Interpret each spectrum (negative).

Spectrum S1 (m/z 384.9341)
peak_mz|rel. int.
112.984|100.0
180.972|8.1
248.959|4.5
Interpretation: Probably not a sample metabolite as such: salt cluster ion, C6O6F9Na2-. Confidence 0.96. Observed at 477 s. Energy setting: 30.

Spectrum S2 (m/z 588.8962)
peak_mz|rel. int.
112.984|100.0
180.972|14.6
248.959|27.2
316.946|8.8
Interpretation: Likely inorganic or metal-containing ion. Confidence 0.80. Observed at 475 s. Energy setting: 30.

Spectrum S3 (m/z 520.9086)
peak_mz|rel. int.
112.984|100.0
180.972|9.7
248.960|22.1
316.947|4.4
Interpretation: Likely inorganic or metal-containing ion. Confidence 0.80. Observed at 471 s. Energy setting: 30.

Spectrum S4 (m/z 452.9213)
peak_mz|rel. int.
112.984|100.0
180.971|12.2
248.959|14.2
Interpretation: Likely inorganic or metal-containing ion. Confidence 0.80. Observed at 474 s. Energy setting: 30.

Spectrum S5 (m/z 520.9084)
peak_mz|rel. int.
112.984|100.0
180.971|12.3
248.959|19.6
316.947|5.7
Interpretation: Likely inorganic or metal-containing ion. Confidence 0.80. Observed at 478 s. Energy setting: 30.

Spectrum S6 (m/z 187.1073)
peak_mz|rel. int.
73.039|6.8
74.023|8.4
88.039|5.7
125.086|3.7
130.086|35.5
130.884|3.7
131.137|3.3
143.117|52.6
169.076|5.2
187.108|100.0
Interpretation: Tentatively Gly-Leu, CC(C)CC(NC(=O)CN)C(=O)O or a related isomer (C8H16N2O3, [M-H]-). Likely class: Carboxylic acids and derivatives. Confidence 0.58. Observed at 476 s. Energy setting: 30.
Ranked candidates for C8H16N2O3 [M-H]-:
  Gly-Leu, CC(C)CC(NC(=O)CN)C(=O)O: 0.58
  Gly-Ile, CCC(C)C(NC(=O)CN)C(=O)O: 0.09
  none of these: 0.33
Peaks:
  187.108 = C8H15N2O3- precursor
  143.117 = C7H15N2O-
  130.086 = C6H12NO2-
  88.039 = C3H6NO2-
  74.023 = C2H4NO2-
  73.039 = C2H5N2O-

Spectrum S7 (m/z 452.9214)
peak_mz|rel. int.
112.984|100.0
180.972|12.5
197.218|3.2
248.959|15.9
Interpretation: Likely inorganic or metal-containing ion. Confidence 0.80. Observed at 477 s. Energy setting: 30.

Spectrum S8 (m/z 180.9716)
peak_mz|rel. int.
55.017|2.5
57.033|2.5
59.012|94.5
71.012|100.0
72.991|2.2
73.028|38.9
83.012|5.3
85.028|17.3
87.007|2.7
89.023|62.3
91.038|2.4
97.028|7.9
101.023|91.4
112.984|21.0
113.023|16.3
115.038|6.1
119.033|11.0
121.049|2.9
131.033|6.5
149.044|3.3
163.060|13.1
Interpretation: Candidate ion formulas, none certain: C4H6O4PS- (score 0.24, explains 66%). The spectrum may be mixed. Observed at 473 s. Energy setting: 30.

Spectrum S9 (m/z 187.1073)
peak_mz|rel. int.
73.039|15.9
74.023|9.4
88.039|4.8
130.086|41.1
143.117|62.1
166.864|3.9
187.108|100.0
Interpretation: Tentatively Gly-Leu, CC(C)CC(NC(=O)CN)C(=O)O or a related isomer (C8H16N2O3, [M-H]-). Likely class: Carboxylic acids and derivatives. Confidence 0.59. Observed at 469 s. Energy setting: 30.
Ranked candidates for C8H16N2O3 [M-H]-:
  Gly-Leu, CC(C)CC(NC(=O)CN)C(=O)O: 0.59
  Gly-Ile, CCC(C)C(NC(=O)CN)C(=O)O: 0.09
  none of these: 0.32
Peaks:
  187.108 = C8H15N2O3- precursor
  143.117 = C7H15N2O-
  130.086 = C6H12NO2-
  88.039 = C3H6NO2-
  74.023 = C2H4NO2-
  73.039 = C2H5N2O-

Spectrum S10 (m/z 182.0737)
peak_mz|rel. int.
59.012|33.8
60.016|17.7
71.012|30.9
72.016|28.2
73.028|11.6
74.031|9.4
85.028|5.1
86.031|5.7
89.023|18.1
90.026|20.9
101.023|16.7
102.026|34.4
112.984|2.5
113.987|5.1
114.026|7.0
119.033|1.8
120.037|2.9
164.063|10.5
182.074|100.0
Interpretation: Ion formula C6H13O6-; adduct and structure open. What was isolated is the M+1 isotope of that ion. Observed at 471 s. Energy setting: 30.

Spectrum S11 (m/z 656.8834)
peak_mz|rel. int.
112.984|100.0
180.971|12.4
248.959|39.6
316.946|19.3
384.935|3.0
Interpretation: Likely inorganic or metal-containing ion. Confidence 0.80. Observed at 468 s. Energy setting: 30.

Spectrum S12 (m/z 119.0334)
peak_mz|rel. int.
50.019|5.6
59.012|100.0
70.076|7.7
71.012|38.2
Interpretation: Best ion formula, uncertain: C4H7O4-. Confidence 0.51. Observed at 477 s. Energy setting: 30.
Peaks:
  71.012 = C3H3O2-
  59.012 = C2H3O2-

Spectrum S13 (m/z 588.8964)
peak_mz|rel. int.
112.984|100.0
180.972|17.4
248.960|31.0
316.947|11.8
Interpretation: Likely inorganic or metal-containing ion. Confidence 0.80. Observed at 478 s. Energy setting: 30.

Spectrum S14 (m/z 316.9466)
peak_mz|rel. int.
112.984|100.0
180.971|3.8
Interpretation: Probably not a sample metabolite as such: salt cluster ion, C5H5O10Na4-. Confidence 0.89. Observed at 474 s. Energy setting: 30.

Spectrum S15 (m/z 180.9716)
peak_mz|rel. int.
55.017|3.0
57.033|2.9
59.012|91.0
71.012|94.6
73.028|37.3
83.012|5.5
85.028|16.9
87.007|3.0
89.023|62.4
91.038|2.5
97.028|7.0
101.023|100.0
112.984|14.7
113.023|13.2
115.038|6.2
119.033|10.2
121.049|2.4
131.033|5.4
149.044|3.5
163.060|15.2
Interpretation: Candidate ion formulas, none certain: C4H6O4PS- (score 0.22, explains 67%). The spectrum may be mixed. Observed at 470 s. Energy setting: 30.

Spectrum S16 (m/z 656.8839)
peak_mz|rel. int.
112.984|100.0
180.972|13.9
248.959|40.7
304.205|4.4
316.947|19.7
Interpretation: Likely inorganic or metal-containing ion. Confidence 0.80. Observed at 475 s. Energy setting: 30.

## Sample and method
Mass spectrometer: Thermo Q Exactive Plus Orbitrap
Preparation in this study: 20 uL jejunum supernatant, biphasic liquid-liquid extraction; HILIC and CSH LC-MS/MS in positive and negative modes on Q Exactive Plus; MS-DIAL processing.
Run details: method: HILIC, negative mode; run type: pooled QC; material: Jejunum
Study: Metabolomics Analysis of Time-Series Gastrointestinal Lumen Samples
